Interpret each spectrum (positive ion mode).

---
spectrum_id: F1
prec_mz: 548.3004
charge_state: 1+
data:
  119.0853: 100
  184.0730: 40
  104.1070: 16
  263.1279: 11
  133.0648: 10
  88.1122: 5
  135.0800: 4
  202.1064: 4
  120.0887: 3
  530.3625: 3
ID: Candidate ion formulas, none certain: C33H42NO6+ (86% of fragment height). Assuming C33H42NO6+: main product ions: 263.1279 C15H19O4+, 135.0800 C9H11O+, 133.0648 C9H9O+, 119.0853 C9H11+, 104.1070 C5H14NO+, 88.1122 C5H14N+. tR 3.4 min. Energy setting: 30.

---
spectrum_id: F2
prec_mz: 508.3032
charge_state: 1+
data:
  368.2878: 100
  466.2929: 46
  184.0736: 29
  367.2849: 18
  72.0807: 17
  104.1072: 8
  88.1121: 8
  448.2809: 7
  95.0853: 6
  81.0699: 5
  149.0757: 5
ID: Composition C24H47NO8P+; not identified further. This scan alone may not settle the call. Confidence 0.98. tR 3.4 min. Energy setting: 30.
Assigned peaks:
- 466.2929 C22H45NO7P+
- 448.2809 C22H43NO6P+
- 184.0736 C5H15NO4P+
- 104.1072 C5H14NO+
- 95.0853 C7H11+
- 88.1121 C5H14N+
- 81.0699 C6H9+
- 72.0807 C4H10N+

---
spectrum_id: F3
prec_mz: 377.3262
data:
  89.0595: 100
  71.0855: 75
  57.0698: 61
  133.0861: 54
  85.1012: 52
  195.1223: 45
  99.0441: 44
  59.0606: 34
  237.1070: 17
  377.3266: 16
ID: [M+H]+ of C21H44O5; a weak lead is 2-[2-[2-(2-tridecoxyethoxy)ethoxy]ethoxy]ethanol, CCCCCCCCCCCCCOCCOCCOCCOCCO or something close to it. Class: Organooxygen compounds. Confidence 0.56. tR 3.4 min. Energy setting: 30.
Assigned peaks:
- 377.3266 precursor
- 195.1223 C8H19O5+
- 99.0441 C5H7O2+
- 85.1012 C6H13+
- 71.0855 C5H11+
- 57.0698 C4H9+
Chance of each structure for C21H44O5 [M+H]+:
- 0.56 2-[2-[2-(2-tridecoxyethoxy)ethoxy]ethoxy]ethanol, CCCCCCCCCCCCCOCCOCCOCCOCCO
- 0.44 something else

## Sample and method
Organism or sample type: Caenorhabditis elegans
Mass spectrometer: Thermo Orbitrap ID-X Tribrid
Material: whole worms (day 1 adults)
Medium: NGM plates with OP50, 51 mM NaCl
Method: positive mode lipidomics, C18
Time: day 1 adult
Genotype: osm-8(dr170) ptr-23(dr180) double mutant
Run details: sample source: C.Elegans tissue
Data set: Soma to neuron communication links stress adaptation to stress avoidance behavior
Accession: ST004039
